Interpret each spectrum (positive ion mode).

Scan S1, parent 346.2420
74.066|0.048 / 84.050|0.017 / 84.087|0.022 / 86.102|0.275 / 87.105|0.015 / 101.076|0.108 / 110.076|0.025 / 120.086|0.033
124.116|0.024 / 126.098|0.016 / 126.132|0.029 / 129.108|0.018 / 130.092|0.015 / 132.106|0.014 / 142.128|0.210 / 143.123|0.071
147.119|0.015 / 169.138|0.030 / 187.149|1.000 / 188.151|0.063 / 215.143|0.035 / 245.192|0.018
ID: Ion formula probably C21H32NO3+. This scan alone may not settle the call. Elutes at 200 s.
Peaks:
m/z 187.149 C14H19+ (loss of C7H13NO3)

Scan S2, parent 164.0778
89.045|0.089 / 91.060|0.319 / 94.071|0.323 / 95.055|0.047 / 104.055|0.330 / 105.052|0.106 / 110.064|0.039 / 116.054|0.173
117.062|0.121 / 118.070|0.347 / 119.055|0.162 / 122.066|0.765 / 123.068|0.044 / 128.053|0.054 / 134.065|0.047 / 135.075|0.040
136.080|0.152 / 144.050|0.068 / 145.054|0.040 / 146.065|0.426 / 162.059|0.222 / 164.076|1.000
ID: Mass differences fit C2H4O2 to 104.055, C2H5NO2 to 89.045. No confident formula. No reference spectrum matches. Elutes at 202 s.

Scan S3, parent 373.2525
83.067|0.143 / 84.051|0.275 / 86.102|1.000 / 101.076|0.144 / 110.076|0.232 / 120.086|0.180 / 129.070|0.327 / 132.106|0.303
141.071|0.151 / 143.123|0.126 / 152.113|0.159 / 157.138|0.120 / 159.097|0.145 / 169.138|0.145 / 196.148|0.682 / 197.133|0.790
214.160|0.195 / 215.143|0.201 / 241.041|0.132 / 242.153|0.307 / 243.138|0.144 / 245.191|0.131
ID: Low-mass fragments fit 141.071 C11H9+. No confident formula. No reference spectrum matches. Elutes at 205 s.

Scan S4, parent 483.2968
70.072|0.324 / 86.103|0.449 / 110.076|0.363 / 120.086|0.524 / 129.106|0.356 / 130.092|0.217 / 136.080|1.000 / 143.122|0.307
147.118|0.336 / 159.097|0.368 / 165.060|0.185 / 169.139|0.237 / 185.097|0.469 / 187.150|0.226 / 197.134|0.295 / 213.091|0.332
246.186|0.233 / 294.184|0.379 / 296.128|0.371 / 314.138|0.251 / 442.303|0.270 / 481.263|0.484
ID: Low-mass fragments fit 147.118 C11H15+. No confident formula. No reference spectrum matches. Elutes at 210 s.

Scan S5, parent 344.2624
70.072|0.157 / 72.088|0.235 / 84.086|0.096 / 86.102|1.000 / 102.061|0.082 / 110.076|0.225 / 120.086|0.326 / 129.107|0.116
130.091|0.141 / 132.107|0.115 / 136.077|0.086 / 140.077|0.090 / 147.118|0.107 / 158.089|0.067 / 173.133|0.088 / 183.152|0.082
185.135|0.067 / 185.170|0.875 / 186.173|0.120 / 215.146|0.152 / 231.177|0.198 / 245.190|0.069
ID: Low-mass fragments fit 147.118 C11H15+. No confident formula. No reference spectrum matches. Elutes at 220 s.

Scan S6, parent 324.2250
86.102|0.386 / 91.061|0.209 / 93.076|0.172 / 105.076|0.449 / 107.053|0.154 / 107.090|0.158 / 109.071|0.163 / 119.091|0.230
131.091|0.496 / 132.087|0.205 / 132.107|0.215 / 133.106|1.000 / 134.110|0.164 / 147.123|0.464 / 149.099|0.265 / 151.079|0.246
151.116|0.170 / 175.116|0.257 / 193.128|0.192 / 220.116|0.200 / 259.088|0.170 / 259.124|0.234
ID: No confident formula. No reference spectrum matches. Elutes at 239 s.

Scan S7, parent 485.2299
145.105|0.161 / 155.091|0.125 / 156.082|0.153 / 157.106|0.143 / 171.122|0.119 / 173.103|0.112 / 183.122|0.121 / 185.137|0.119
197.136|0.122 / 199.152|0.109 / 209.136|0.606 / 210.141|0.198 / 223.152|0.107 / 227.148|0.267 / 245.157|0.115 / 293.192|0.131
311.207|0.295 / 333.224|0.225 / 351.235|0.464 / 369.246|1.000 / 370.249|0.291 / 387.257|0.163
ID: Ion formula probably C24H38O8P+. Much of the strong signal is not assigned to this ion. Elutes at 274 s.

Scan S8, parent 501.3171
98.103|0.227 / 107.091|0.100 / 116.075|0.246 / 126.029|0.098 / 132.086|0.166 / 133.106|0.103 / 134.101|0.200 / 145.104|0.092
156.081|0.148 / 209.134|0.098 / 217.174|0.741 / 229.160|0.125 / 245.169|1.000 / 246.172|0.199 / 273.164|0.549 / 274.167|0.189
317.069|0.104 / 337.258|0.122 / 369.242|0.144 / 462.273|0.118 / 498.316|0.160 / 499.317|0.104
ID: Formula candidates: C29H45N2O3S+ (71% of fragment height). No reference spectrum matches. Elutes at 280 s.

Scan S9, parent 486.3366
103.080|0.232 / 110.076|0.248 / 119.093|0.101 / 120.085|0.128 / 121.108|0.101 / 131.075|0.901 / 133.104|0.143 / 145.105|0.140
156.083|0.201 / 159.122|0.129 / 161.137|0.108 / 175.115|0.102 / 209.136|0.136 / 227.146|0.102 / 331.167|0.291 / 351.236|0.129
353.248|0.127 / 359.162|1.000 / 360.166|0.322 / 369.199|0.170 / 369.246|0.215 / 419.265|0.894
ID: Low-mass fragments fit 156.083 C11H10N+. No confident formula. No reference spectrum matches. Elutes at 281 s.

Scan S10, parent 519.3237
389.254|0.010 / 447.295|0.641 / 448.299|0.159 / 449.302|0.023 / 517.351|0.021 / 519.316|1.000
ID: Formula candidates: C32H43N2O4+ (85% of fragment height). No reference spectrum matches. Elutes at 313 s.

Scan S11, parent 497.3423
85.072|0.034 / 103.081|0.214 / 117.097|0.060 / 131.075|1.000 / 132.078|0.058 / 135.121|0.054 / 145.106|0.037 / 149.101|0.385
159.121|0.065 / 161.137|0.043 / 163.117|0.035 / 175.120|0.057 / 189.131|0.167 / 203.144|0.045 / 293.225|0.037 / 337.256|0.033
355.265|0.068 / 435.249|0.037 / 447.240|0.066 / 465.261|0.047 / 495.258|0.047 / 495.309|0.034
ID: Formula candidates: C27H49N2O4S+ (67% of fragment height). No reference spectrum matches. Elutes at 313 s.

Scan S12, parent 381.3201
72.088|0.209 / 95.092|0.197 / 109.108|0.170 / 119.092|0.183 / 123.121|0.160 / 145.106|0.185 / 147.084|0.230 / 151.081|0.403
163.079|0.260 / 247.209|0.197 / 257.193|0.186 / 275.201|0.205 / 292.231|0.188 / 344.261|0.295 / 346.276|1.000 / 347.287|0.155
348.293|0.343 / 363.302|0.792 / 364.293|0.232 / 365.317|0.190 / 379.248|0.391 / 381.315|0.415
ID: Mass differences fit NH3 to 364.293. No confident formula. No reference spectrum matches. Elutes at 318 s.

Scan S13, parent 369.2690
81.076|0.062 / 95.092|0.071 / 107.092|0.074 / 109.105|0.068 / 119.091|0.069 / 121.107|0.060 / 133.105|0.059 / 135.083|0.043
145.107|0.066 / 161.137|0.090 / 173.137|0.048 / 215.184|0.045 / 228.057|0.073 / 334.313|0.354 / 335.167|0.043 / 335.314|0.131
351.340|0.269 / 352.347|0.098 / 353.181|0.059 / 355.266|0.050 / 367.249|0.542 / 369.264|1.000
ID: Ion formula probably C21H37O5+. This scan alone may not settle the call. Elutes at 337 s.

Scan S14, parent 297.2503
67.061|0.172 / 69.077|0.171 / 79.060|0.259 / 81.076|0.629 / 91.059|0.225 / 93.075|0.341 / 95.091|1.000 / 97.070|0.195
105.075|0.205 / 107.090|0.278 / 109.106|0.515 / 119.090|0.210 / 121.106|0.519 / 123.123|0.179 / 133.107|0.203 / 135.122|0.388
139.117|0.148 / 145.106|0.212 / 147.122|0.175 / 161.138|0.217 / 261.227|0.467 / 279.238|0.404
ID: No confident formula. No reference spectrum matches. Elutes at 348 s.

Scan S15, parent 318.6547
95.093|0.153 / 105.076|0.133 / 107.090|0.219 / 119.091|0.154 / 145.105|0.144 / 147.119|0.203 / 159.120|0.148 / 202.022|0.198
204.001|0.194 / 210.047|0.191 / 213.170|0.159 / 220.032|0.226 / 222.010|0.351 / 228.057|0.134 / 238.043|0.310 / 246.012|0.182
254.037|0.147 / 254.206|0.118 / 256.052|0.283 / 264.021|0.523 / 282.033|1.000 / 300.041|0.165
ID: No confident formula. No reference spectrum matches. Elutes at 361 s.

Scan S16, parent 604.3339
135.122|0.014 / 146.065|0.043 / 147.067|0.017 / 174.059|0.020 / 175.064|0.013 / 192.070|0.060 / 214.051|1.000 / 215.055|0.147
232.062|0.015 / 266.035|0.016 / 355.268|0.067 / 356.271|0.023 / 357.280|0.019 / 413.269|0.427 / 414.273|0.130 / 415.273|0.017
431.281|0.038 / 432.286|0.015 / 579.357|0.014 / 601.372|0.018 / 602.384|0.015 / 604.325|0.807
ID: Ion formula probably C34H47NNaO7+. Elutes at 381 s.
Peaks:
m/z 214.051 C12H8NO3+
m/z 355.268 C24H35O2+
m/z 604.325 C34H47NNaO7+ (precursor)
Possible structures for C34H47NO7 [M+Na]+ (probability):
CC(CCC(=O)O)C1CCC2C3C(O)CC4CC(OC(=O)CC5C(=O)Nc6ccccc65)CCC4(C)C3CC(O)C12C (in silico) 23%
other 77%

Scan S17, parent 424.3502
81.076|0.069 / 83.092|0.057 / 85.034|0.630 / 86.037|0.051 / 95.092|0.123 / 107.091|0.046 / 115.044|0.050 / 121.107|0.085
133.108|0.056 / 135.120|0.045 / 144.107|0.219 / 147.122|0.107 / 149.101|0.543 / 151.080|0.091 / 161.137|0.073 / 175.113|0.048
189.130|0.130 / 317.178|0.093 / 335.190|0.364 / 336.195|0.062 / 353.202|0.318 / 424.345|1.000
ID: No confident formula. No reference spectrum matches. Elutes at 403 s.

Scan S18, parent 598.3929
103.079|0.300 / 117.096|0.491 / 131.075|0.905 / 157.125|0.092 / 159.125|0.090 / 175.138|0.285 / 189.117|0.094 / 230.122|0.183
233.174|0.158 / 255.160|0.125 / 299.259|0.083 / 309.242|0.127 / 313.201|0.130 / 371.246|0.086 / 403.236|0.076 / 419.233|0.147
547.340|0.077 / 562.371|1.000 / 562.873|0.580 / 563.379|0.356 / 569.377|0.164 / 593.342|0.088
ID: Mass differences fit 2 H2O to 562.371. Low-mass fragments fit 157.125 C9H17O2+. No confident formula. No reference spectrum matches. Elutes at 452 s.

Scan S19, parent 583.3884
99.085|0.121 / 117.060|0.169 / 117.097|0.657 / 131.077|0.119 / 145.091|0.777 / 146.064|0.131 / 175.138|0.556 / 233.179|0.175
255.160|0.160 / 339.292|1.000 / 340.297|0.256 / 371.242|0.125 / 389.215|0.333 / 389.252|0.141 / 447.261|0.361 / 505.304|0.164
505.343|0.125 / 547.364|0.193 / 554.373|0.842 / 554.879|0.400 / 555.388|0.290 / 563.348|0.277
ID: Mass differences fit 2 H2O to 547.364, C6H6 to 505.343. No confident formula. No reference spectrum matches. Elutes at 474 s.

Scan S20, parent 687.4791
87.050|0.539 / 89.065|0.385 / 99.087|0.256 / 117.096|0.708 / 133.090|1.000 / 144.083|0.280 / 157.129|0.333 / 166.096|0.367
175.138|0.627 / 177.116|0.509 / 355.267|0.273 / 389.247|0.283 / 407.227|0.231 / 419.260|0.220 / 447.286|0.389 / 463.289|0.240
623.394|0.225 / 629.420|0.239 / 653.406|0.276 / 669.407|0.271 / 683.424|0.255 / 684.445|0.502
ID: Ion formula probably C39H68NaO8+. The call may need more than this one scan. Much of the strong signal is not assigned to this ion. Elutes at 534 s.

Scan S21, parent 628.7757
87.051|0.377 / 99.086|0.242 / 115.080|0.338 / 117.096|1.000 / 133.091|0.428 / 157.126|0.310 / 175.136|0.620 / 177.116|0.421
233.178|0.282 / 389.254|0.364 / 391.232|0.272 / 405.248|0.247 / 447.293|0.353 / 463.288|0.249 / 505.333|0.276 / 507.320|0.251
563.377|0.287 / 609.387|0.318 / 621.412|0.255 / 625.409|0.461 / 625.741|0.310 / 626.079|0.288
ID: Reads as siloxane background ion. This scan alone may not settle the call. Elutes at 540 s.

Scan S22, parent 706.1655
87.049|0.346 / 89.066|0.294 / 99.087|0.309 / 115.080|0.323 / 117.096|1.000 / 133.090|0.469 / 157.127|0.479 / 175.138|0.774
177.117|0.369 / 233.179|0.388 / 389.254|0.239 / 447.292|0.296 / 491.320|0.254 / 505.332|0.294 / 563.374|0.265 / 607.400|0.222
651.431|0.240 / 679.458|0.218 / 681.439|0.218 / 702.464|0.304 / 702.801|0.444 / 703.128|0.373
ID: Formula candidates: C33H38BrFNO10+ (60% of fragment height). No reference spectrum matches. Elutes at 583 s.

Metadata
Organism: Mus musculus
Acquired on: impact
Study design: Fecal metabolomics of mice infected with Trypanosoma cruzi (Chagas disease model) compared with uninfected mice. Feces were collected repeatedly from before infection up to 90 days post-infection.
Treatment: Trypanosoma cruzi infection (CL+Luc)
Health: Chagas disease (infected)
Extract: 50% methanol
Method: LC-MS C18 positive ESI, maXis Impact
Time: day 17 post-infection
Material: feces
Latitude and longitude as deposited: 32.84 N, 117.26 W
Infection phase: post
MassIVE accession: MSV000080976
